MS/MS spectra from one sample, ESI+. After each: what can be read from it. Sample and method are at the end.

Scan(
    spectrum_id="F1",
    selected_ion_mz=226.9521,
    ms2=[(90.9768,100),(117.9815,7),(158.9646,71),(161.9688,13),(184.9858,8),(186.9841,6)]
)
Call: Reads as inorganic or metal-containing ion. tR 13.8 min.

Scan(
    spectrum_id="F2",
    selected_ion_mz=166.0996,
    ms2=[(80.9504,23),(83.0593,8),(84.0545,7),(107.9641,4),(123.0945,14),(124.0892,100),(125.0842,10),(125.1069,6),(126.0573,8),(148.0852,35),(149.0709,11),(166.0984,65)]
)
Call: Neutral losses: C2H2O to 124.0892, HNCO to 123.0945. Formula: undetermined. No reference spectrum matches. tR 13.8 min.

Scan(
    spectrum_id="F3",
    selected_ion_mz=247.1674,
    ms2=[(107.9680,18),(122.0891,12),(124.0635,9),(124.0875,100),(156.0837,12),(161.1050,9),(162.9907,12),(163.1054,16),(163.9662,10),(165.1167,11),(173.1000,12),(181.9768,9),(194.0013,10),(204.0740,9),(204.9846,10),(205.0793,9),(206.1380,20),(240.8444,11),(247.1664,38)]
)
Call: Ion formula probably C12H19N6+. This scan alone may not settle the call. tR 13.8 min.

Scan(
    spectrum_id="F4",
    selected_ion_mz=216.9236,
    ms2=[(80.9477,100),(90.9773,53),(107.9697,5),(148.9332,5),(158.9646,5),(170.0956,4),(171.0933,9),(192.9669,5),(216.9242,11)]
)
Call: Likely salt cluster ion: C2H2O4ClNa4+. tR 13.8 min.

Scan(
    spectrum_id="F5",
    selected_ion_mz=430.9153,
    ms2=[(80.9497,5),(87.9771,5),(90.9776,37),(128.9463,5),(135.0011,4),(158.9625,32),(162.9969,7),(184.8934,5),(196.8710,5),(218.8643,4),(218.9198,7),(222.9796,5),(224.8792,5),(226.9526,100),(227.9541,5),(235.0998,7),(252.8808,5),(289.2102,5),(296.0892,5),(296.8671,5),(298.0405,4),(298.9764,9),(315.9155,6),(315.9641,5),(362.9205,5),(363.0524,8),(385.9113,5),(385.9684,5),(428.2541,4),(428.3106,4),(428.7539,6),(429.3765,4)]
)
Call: Reads as inorganic or metal-containing ion. This scan alone may not settle the call. tR 13.8 min.

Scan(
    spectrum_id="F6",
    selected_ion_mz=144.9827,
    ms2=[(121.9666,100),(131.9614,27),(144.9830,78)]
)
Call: Reads as inorganic or metal-containing ion. tR 13.8 min.

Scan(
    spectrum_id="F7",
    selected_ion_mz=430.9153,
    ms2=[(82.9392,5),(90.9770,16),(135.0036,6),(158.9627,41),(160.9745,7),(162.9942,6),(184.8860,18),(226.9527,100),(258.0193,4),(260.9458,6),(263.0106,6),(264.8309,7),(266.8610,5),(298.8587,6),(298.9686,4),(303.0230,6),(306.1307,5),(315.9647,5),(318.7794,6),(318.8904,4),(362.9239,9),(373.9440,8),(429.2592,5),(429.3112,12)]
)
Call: Reads as inorganic or metal-containing ion. tR 13.8 min.

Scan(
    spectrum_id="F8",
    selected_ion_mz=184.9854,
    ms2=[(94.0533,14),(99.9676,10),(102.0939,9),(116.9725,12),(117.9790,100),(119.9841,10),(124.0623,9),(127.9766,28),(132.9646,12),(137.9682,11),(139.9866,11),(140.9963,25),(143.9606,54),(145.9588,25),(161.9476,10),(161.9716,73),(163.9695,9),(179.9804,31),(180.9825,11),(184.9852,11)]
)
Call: Reads as inorganic or metal-containing ion. tR 13.8 min.

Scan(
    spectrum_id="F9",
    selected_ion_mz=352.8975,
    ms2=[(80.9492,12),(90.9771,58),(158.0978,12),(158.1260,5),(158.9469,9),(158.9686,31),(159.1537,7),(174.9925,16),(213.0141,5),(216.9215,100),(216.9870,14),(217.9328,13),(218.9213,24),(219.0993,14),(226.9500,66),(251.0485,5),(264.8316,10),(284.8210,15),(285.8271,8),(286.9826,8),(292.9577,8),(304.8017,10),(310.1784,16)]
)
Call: Reads as inorganic or metal-containing ion. This scan alone may not settle the call. tR 13.8 min.

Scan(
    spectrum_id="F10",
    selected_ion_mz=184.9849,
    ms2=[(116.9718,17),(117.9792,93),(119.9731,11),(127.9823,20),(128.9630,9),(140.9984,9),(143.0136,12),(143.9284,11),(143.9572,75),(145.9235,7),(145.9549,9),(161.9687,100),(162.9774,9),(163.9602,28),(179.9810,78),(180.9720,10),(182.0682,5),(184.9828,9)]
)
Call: Reads as inorganic or metal-containing ion. tR 13.8 min.

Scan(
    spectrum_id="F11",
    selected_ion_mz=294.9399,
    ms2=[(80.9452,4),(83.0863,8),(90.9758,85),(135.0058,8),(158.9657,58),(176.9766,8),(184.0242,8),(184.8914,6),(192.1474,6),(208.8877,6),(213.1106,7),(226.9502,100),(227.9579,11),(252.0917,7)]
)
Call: Likely salt cluster ion: C4O4F6Na3+. tR 13.9 min.

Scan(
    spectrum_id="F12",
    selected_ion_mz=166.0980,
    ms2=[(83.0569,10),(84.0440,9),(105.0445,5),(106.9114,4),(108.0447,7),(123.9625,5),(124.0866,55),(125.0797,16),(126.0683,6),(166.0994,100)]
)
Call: Neutral losses: C2H2O to 124.0866. Formula: undetermined. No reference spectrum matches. tR 13.9 min.

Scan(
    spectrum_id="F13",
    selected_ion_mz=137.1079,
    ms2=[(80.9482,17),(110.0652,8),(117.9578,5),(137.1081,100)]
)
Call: Ion formula probably C8H13N2+. This scan alone may not settle the call. tR 13.9 min.

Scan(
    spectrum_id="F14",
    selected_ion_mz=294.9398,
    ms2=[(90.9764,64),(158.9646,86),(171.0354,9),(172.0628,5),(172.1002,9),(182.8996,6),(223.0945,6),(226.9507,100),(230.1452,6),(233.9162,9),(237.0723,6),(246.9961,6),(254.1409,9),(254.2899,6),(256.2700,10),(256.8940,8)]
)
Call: Likely salt cluster ion: C4O4F6Na3+. tR 13.9 min.

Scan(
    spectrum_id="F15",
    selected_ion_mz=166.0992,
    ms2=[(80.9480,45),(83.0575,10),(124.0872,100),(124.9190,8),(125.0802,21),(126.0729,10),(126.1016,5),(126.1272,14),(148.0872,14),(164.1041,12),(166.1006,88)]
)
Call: Neutral losses: H2O to 148.0872, C2H2O to 124.0872. Formula: undetermined. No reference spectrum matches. tR 13.9 min.

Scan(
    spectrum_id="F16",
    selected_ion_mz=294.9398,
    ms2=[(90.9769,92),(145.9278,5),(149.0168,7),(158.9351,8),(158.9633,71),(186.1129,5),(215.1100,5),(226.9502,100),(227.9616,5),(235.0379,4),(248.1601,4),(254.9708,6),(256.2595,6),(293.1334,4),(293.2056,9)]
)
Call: Likely salt cluster ion: C4O4F6Na3+. tR 13.9 min.

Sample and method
Source: Mus musculus
MS platform: Bruker impact HD (Q-TOF)
This injection: time: embryonic day 15.5
Dataset: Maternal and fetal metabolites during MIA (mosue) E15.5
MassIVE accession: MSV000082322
